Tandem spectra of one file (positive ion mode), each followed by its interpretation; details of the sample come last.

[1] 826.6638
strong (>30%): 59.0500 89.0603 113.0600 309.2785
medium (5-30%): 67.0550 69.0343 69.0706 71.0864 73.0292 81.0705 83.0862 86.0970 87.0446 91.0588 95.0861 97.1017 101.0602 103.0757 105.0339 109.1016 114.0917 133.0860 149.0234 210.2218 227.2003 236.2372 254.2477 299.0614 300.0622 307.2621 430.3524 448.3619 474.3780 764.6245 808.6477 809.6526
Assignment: Fragments with one fitting formula: 97.1017 C7H13+, 89.0603 C4H9O2+, 87.0446 C4H7O2+, 86.0970 C5H12N+, 83.0862 C6H11+, 81.0705 C6H9+, 73.0292 C3H5O2+, 71.0864 C5H11+, 69.0706 C5H9+, 67.0550 C5H7+, 59.0500 C3H7O+. Retention 2073 s.

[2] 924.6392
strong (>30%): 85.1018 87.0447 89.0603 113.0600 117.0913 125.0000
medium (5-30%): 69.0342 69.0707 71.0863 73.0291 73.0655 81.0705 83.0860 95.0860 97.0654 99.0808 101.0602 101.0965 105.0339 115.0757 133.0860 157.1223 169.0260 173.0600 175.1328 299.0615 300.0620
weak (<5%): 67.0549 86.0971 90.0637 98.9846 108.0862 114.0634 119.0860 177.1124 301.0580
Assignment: Fragments with one fitting formula: 89.0603 C4H9O2+, 87.0447 C4H7O2+, 85.1018 C6H13+, 83.0860 C6H11+, 81.0705 C6H9+, 73.0291 C3H5O2+, 71.0863 C5H11+, 69.0707 C5H9+. Retention 2072 s.

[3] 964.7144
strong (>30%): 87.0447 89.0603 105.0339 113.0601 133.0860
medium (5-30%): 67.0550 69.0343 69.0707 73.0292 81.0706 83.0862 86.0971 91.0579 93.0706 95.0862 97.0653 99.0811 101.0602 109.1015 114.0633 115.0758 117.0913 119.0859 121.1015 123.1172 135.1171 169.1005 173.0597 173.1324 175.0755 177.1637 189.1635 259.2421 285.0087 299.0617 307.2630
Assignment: Fragments with one fitting formula: 95.0862 C7H11+, 93.0706 C7H9+, 89.0603 C4H9O2+, 87.0447 C4H7O2+, 86.0971 C5H12N+, 83.0862 C6H11+, 81.0706 C6H9+, 73.0292 C3H5O2+, 69.0707 C5H9+, 67.0550 C5H7+. Retention 2076 s.

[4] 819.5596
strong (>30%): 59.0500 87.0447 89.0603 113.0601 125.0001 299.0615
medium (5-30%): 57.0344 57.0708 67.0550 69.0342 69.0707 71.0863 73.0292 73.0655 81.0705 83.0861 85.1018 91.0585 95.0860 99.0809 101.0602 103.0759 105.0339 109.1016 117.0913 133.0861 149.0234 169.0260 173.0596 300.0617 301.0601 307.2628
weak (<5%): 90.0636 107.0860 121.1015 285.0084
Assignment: Fragments with one fitting formula: 89.0603 C4H9O2+, 87.0447 C4H7O2+, 85.1018 C6H13+, 83.0861 C6H11+, 81.0705 C6H9+, 73.0292 C3H5O2+, 71.0863 C5H11+, 69.0707 C5H9+, 67.0550 C5H7+, 59.0500 C3H7O+, 57.0708 C4H9+, 57.0344 C3H5O+. Retention 2079 s.

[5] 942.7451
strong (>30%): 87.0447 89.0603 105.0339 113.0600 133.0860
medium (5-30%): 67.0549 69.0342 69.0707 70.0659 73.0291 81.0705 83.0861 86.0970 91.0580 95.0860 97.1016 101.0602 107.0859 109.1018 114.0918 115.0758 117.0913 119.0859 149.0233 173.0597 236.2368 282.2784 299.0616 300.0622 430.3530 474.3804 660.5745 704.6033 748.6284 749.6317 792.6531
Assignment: Fragments with one fitting formula: 97.1016 C7H13+, 89.0603 C4H9O2+, 87.0447 C4H7O2+, 86.0970 C5H12N+, 83.0861 C6H11+, 81.0705 C6H9+, 73.0291 C3H5O2+, 70.0659 C4H8N+, 69.0707 C5H9+, 67.0549 C5H7+. Retention 2078 s.

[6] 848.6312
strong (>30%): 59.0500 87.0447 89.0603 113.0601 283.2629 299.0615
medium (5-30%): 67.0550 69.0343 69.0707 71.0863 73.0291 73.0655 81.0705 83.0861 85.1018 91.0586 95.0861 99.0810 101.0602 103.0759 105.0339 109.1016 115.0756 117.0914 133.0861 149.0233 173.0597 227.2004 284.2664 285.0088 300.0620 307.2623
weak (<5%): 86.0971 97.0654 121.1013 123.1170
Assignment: Fragments with one fitting formula: 89.0603 C4H9O2+, 87.0447 C4H7O2+, 85.1018 C6H13+, 83.0861 C6H11+, 81.0705 C6H9+, 73.0291 C3H5O2+, 71.0863 C5H11+, 69.0707 C5H9+, 67.0550 C5H7+, 59.0500 C3H7O+. Retention 2074 s.

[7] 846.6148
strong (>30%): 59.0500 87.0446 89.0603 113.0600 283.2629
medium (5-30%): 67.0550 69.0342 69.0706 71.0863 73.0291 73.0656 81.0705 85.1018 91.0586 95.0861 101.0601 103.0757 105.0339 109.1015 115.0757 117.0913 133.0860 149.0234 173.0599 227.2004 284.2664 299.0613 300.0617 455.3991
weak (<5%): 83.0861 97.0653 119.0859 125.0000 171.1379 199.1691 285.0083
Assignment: Ion formula probably C42H88NO15+. This ion alone may not settle the call. (p = 0.64). Retention 2076 s.
Assigned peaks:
59.0500 = C3H7O+
67.0550 = C5H7+
69.0342 = C4H5O+
69.0706 = C5H9+
71.0863 = C5H11+
73.0291 = C3H5O2+
73.0656 = C4H9O+
81.0705 = C6H9+
83.0861 = C6H11+
85.1018 = C6H13+
87.0446 = C4H7O2+
89.0603 = C4H9O2+
95.0861 = C7H11+
101.0601 = C5H9O2+
103.0757 = C5H11O2+
105.0339 = C7H5O+
109.1015 = C8H13+
113.0600 = C6H9O2+
115.0757 = C6H11O2+
117.0913 = C6H13O2+
119.0859 = C9H11+
171.1379 = C10H19O2+
199.1691 = C12H23O2+
227.2004 = C14H27O2+
283.2629 = C18H35O2+

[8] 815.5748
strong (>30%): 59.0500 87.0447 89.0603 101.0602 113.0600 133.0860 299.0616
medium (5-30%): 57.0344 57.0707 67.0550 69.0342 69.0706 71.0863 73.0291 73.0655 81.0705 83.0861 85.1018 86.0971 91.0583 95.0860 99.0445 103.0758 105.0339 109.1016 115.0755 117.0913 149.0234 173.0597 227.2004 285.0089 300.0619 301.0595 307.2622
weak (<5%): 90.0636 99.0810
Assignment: Fragments with one fitting formula: 89.0603 C4H9O2+, 87.0447 C4H7O2+, 86.0971 C5H12N+, 85.1018 C6H13+, 83.0861 C6H11+, 81.0705 C6H9+, 73.0291 C3H5O2+, 71.0863 C5H11+, 69.0706 C5H9+, 67.0550 C5H7+, 59.0500 C3H7O+, 57.0707 C4H9+, 57.0344 C3H5O+. Retention 2073 s.

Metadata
Sample origin: Theonella swinhoei
Acquired on: Q Exactive
Strain: yellow chemotype
Study: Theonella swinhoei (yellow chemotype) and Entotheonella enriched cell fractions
